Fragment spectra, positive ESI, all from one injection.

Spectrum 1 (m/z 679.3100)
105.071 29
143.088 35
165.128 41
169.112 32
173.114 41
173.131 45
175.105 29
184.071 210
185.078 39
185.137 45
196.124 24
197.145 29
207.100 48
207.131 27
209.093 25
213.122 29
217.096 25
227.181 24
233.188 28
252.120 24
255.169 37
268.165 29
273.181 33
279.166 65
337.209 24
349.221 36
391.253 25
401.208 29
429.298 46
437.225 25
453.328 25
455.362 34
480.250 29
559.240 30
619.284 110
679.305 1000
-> Mass differences fit C2H4O2 to 619.284. By mass alone: 173.131 C13H17+. No formula scored well. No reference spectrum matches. Eluted at 8.9 min.

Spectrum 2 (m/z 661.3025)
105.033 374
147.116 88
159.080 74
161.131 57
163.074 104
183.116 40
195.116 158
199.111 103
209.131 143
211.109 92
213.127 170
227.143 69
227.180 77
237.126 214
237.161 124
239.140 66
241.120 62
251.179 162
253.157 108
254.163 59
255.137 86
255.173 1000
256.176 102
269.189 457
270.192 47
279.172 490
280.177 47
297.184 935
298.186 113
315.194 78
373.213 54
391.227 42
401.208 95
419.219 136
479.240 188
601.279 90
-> By mass alone: 147.116 C11H15+. No formula scored well. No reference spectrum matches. Eluted at 8.9 min.

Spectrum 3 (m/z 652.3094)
107.048 275 [C7H7O+]
121.027 290 [C7H5O2+]
121.101 42
135.112 49
159.115 44 [C12H15+]
161.132 188
163.108 58
163.146 328 [C12H19+]
179.068 42
184.068 46
191.143 130 [C13H19O+]
207.143 43
209.131 74 [C16H17+]
211.147 54 [C16H19+]
213.131 69
213.163 50 [C16H21+]
227.147 93
241.163 54
241.194 54 [C18H25+]
255.173 94 [C18H23O+]
269.191 350
273.184 131 [C18H25O2+]
279.174 198 [C20H23O+]
280.174 43 [C12H26NO6+]
287.198 161 [C19H27O2+]
297.182 1000 [C20H25O2+]
298.190 57
315.196 981 [C23H25N+•]
316.197 114
333.210 85
375.215 114 [C22H31O5+]
435.219 118 [C20H35O10+]
437.240 45
453.228 225 [C30H31NO3+•]
454.229 50
513.246 95 [C29H37O8+ (C7H9NO2 lost)]
-> Tentative composition C36H46NO10+. Eluted at 8.8 min.

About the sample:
Organism: Euphorbia acanthothamnos
MS platform: maXis
Sample metadata: method: LC-MS/MS reverse phase C18, ESI positive, qTOF maXis II; extract: ethyl acetate then acetonitrile; setting: botanical garden greenhouse; material: whole plant, pooled specimens
Project: Metabolomic profiles of 43 Euphorbia species
Repository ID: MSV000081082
